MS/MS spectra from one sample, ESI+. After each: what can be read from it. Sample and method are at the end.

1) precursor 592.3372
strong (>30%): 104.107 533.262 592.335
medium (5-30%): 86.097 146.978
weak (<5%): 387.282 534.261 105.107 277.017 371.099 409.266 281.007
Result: A weak lead: LPC 22:5, C30H52NO7P, [M+Na]+.
Peaks: 592.335 C30H52NNaO7P+ precursor; 533.262 C27H43NaO7P+ loss of C3H9N; 104.107 C5H14NO+; 86.097 C5H12N+

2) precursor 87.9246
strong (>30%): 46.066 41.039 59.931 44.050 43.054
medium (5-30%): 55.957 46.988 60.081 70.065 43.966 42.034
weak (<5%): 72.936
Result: Not annotated.

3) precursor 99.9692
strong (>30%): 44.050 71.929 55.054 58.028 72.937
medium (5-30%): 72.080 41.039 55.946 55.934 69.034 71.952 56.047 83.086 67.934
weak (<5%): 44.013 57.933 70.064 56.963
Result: Unknown.

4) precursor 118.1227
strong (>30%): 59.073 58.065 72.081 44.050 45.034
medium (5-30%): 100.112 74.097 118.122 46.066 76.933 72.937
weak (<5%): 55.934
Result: Likely N,N-Diethylethanolamine, CCN(CC)CCO (C6H15NO, [M+H]+). Likely class: Organonitrogen compounds.
Structure candidates for C6H15NO [M+H]+, most likely first: N,N-Diethylethanolamine, CCN(CC)CCO (80%); none of these (20%)
Peaks: 118.122 C6H16NO+ precursor; 100.112 C6H14N+ loss of H2O; 74.097 C4H12N+ loss of C2H4O; 72.081 C4H10N+ loss of C2H6O; 58.065 C3H8N+ loss of C3H8O; 46.066 C2H8N+ loss of C4H8O; 45.034 C2H5O+ loss of C4H11N; 44.050 C2H6N+ loss of C4H10O

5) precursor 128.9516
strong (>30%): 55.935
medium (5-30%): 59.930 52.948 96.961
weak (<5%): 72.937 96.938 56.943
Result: Likely inorganic or metal-containing ion.

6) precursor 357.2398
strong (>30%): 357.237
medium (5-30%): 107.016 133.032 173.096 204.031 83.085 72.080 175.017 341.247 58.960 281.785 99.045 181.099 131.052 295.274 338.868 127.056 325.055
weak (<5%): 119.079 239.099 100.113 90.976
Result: Fragments with one fitting formula: 100.113 C6H14N+, 83.085 C6H11+, 72.080 C4H10N+.

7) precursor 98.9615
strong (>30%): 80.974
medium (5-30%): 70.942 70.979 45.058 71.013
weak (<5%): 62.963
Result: Likely inorganic or metal-containing ion.

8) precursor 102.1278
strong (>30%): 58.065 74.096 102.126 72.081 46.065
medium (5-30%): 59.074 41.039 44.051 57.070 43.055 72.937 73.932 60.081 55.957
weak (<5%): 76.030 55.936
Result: Likely Triethylamine, CCN(CC)CC (C6H15N, [M+H]+). Likely class: Organonitrogen compounds.
Structure candidates for C6H15N [M+H]+, most likely first: Triethylamine, CCN(CC)CC (79%); none of these (21%)
Peaks: 102.126 C6H16N+ precursor; 74.096 C4H12N+ loss of C2H4; 72.081 C4H10N+ loss of C2H6; 60.081 C3H10N+ loss of C3H6; 58.065 C3H8N+ loss of C3H8; 57.070 C4H9+ loss of C2H7N; 46.065 C2H8N+ loss of C4H8; 43.055 C3H7+ loss of C3H9N; 41.039 C3H5+ loss of C3H11N

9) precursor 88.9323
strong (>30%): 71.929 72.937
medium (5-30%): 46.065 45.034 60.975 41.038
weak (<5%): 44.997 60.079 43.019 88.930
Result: Likely inorganic or metal-containing ion.

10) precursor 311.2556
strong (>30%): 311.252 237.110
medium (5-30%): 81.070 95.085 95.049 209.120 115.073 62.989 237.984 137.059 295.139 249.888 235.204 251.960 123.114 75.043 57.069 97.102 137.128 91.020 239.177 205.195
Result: Fragments with one fitting formula: 97.102 C7H13+, 95.085 C7H11+, 95.049 C6H7O+, 81.070 C6H9+, 57.069 C4H9+.

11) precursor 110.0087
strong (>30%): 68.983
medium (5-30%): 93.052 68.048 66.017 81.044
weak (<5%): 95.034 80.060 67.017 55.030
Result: Likely inorganic or metal-containing ion.

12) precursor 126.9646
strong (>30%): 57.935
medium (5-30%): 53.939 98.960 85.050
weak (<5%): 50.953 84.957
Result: Likely inorganic or metal-containing ion.

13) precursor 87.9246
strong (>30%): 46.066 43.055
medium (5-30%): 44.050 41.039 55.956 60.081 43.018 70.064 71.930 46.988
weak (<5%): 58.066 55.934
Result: Unknown.

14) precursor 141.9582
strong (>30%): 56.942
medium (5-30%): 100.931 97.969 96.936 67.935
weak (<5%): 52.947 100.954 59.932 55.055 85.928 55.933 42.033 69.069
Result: Likely inorganic or metal-containing ion.

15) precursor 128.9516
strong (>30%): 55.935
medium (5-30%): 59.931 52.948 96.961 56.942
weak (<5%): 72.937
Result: Likely inorganic or metal-containing ion.

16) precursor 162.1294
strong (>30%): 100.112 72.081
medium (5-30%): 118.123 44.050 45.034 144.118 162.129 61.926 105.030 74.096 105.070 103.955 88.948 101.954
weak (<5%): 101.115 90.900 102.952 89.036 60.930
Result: Mass differences fit H2O to 144.118. Fragments with one fitting formula: 105.070 C8H9+, 100.112 C6H14N+, 74.096 C4H12N+, 72.081 C4H10N+, 44.050 C2H6N+.

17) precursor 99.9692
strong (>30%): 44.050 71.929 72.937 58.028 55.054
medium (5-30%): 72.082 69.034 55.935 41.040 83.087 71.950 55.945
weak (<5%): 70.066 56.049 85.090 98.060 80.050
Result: Not annotated.

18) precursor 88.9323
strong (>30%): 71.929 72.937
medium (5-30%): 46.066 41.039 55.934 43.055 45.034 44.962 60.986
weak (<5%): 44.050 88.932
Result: Likely inorganic or metal-containing ion.

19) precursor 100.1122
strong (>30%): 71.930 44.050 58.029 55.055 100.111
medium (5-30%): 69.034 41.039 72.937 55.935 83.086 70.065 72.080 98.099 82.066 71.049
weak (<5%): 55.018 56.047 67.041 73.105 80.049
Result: C6H14N+; most likely C6H13N as [M+H]+. No structure assigned.

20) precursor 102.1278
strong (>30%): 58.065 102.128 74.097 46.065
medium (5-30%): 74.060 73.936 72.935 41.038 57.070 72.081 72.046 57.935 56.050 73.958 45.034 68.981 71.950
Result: Best ion formula, uncertain: C6H16N+. This spectrum alone may not be enough to confirm it.
Structure candidates for C6H15N [M+H]+, most likely first: Triethylamine, CCN(CC)CC (32%); none of these (68%)
Peaks: 102.128 C6H16N+ precursor; 72.081 C4H10N+ loss of C2H6; 58.065 C3H8N+ loss of C3H8; 57.070 C4H9+ loss of C2H7N; 46.065 C2H8N+ loss of C4H8; 41.038 C3H5+ loss of C3H11N

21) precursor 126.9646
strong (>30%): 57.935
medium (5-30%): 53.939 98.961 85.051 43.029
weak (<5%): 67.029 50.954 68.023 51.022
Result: Likely inorganic or metal-containing ion.

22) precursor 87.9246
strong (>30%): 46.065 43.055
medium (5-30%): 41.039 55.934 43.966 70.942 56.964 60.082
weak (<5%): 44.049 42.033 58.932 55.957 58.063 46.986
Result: Unknown.

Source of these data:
Organism: Homo sapiens
Mass spectrometer: 6545 Q-TOF LC/MS
Study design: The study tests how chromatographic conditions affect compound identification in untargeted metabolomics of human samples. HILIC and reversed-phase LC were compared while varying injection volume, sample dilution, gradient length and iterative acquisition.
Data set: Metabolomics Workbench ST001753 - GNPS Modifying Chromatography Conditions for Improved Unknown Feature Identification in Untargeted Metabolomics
Keywords: GNPS
